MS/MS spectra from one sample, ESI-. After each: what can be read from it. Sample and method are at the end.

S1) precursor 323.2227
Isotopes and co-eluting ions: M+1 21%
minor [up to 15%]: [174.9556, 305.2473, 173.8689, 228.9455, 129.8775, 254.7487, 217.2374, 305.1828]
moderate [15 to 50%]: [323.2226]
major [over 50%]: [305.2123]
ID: Ion C19H31O4-, likely [M-H]- of C19H32O4; structure open. This scan alone may not settle the call. Retention time: 954 s. Energy setting: 21.5.
Annotated peaks: 305.2123 C19H29O3- (H2O lost) | 323.2226 C19H31O4- precursor

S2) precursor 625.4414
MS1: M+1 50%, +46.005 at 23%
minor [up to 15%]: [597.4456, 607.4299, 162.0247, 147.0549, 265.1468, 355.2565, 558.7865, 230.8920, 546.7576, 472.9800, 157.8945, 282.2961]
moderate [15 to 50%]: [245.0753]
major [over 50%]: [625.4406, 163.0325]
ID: Mass differences fit H2O to 607.4299, CO to 597.4456. No formula scored well. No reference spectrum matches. Retention time: 968 s. Energy setting: 21.5.

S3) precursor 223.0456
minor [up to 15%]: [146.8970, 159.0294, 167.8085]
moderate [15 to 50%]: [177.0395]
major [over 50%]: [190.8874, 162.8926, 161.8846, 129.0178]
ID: Reads as inorganic or metal-containing ion. The spectrum may be mixed. Retention time: 978 s. Energy setting: 21.5.

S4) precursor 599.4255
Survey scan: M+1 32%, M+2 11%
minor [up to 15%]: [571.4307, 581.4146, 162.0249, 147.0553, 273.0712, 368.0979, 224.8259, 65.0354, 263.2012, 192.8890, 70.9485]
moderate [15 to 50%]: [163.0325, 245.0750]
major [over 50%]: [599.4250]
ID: Mass differences fit H2O to 581.4146, CO to 571.4307. No formula scored well. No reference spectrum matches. Retention time: 993 s. Energy setting: 21.5.

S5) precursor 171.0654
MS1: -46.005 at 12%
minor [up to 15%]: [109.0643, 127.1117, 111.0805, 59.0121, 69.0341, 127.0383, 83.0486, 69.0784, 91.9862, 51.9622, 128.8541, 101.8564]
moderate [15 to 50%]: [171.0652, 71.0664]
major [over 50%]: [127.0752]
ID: Mass differences fit CO2 to 127.0752. No formula scored well. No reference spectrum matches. Retention time: 997 s. Energy setting: 21.5.

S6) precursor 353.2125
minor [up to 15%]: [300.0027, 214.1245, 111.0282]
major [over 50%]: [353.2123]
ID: Best ion formula, uncertain: C23H29O3-. Retention time: 1007 s. Energy setting: 21.5.

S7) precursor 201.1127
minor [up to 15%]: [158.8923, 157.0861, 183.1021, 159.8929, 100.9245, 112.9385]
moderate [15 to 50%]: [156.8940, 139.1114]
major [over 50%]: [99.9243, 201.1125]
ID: Reads as inorganic or metal-containing ion. This scan alone may not settle the call. The spectrum may be mixed. Retention time: 1041 s. Energy setting: 21.5.

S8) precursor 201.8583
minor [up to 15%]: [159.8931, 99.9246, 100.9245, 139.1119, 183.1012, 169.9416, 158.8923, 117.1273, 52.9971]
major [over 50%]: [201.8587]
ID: Reads as inorganic or metal-containing ion. The spectrum may be mixed. Retention time: 1046 s. Energy setting: 21.5.

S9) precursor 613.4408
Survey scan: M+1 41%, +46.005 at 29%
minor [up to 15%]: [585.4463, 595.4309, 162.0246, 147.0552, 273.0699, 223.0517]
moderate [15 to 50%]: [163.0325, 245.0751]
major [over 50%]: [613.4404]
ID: Mass differences fit H2O to 595.4309, CO to 585.4463. No formula scored well. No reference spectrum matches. Retention time: 1063 s. Energy setting: 21.5.

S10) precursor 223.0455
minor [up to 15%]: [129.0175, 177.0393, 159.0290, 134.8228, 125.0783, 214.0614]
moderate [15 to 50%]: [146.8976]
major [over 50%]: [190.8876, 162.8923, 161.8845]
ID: Reads as inorganic or metal-containing ion. The spectrum may be mixed. Retention time: 1070 s. Energy setting: 21.5.

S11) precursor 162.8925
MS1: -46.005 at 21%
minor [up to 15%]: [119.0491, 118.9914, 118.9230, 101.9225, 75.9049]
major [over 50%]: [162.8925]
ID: Reads as inorganic or metal-containing ion. This scan alone may not settle the call. Retention time: 1081 s. Energy setting: 21.5.

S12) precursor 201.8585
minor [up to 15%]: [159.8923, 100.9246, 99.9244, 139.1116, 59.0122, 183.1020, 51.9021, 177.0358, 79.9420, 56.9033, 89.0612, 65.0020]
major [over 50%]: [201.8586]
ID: Reads as inorganic or metal-containing ion. Retention time: 1089 s. Energy setting: 21.5.

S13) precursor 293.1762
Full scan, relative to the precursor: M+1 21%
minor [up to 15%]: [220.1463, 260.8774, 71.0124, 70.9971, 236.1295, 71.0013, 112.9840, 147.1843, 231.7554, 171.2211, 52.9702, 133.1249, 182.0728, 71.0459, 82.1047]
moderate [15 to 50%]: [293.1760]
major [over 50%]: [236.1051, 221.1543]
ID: Ion C17H25O4-, likely [M-H]- of C17H26O4; structure open. This scan alone may not settle the call. Retention time: 1122 s. Energy setting: 21.5.
Annotated peaks: 220.1463 C14H20O2-• | 221.1543 C14H21O2- (C3H4O2 lost) | 236.1051 C13H16O4-• | 293.1760 C17H25O4- precursor

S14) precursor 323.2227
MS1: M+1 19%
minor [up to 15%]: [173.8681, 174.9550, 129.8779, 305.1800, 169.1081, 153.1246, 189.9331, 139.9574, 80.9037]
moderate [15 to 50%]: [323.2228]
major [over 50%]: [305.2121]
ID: Best ion formula, uncertain: C19H31O4-. The call may need more than this one scan. Retention time: 1131 s. Energy setting: 21.5.
Annotated peaks: 305.2121 C19H29O3- (H2O lost) | 323.2228 C19H31O4- precursor
Chance of each structure for C19H32O4 [M-H]-: 6% CC12CCC3C(CCC4CCCCC43C)C1C(O)(O)C(O)(O)C2 | 94% not listed

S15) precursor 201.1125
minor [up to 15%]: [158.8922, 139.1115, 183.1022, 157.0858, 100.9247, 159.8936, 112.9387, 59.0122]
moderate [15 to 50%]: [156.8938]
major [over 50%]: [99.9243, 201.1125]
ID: Reads as inorganic or metal-containing ion. This scan alone may not settle the call. The spectrum may be mixed. Retention time: 1139 s. Energy setting: 21.5.

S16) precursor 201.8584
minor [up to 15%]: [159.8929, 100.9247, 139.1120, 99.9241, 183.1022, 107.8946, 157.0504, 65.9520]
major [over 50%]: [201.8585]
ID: Reads as inorganic or metal-containing ion. The spectrum may be mixed. Retention time: 1141 s. Energy setting: 21.5.

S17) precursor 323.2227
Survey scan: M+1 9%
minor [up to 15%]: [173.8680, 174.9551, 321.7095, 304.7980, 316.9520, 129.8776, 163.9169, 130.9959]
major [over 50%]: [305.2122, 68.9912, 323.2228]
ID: Best ion formula, uncertain: C19H31O4-. Retention time: 1176 s. Energy setting: 21.5.
Annotated peaks: 305.2122 C19H29O3- (H2O lost) | 323.2228 C19H31O4- precursor

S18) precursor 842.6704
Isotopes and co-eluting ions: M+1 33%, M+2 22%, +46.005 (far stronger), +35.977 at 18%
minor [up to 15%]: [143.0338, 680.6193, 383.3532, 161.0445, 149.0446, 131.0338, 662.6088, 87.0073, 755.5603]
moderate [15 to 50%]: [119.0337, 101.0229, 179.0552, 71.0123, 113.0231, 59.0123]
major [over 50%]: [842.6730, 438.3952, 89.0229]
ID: Lipid HexCer 42:1;O4 (C48H93NO10, [M-H]-); chains and positions are not fixed. Retention time: 1228 s. Energy setting: 21.5.

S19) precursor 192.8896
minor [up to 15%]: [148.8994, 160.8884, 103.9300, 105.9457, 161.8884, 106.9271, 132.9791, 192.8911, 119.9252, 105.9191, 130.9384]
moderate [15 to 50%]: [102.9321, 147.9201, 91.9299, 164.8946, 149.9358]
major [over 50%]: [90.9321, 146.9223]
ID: Reads as inorganic or metal-containing ion. The spectrum may be mixed. Retention time: 1229 s. Energy setting: 21.5.

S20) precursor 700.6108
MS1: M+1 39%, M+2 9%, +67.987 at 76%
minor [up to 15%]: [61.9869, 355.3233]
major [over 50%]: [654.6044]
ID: Best ion formula, uncertain: C41H82NO7-. Retention time: 1234 s. Energy setting: 21.5.
Annotated peaks: 654.6044 C40H80NO5- (CH2O2 lost)

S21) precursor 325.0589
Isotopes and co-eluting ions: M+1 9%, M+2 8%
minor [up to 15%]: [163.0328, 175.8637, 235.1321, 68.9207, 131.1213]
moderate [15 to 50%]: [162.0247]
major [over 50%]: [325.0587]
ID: Best ion formula, uncertain: C16H13N4S2-. Retention time: 1266 s. Energy setting: 21.5.

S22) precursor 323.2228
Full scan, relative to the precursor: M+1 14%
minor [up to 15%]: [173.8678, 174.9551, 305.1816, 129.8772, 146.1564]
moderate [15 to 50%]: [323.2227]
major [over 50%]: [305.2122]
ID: Ion formula C19H31O4-; adduct and structure open. This scan alone may not settle the call. Retention time: 1268 s. Energy setting: 21.5.
Annotated peaks: 305.2122 C19H29O3- (H2O lost) | 323.2227 C19H31O4- precursor

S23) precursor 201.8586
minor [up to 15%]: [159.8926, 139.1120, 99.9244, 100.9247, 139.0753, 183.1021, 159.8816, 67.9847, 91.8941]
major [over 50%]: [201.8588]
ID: Reads as inorganic or metal-containing ion. The spectrum may be mixed. Retention time: 1279 s. Energy setting: 21.5.

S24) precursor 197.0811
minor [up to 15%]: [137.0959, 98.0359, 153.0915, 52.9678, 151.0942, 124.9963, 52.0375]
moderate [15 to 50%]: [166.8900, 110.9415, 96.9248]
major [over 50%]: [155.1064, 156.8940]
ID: No formula scored well. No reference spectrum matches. The spectrum may be mixed. Retention time: 1283 s. Energy setting: 21.5.

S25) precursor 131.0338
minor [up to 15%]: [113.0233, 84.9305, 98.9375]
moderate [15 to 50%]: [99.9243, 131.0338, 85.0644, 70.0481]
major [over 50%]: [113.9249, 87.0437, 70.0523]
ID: Mass differences fit CO2 to 87.0437. No formula scored well. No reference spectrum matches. The spectrum may be mixed. Retention time: 1298 s. Energy setting: 21.5.

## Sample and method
Species: Solanum lycopersicum
MS platform: Thermo Q Exactive Plus Orbitrap
Study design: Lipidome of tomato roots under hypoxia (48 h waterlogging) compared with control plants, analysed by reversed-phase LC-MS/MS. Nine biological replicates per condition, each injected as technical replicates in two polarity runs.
This injection: strain: Moneymaker; treatment: control (no waterlogging); extract: isopropanol/chloroform/methanol lipid extraction; material: roots; method: C30 reversed phase, negative mode
Data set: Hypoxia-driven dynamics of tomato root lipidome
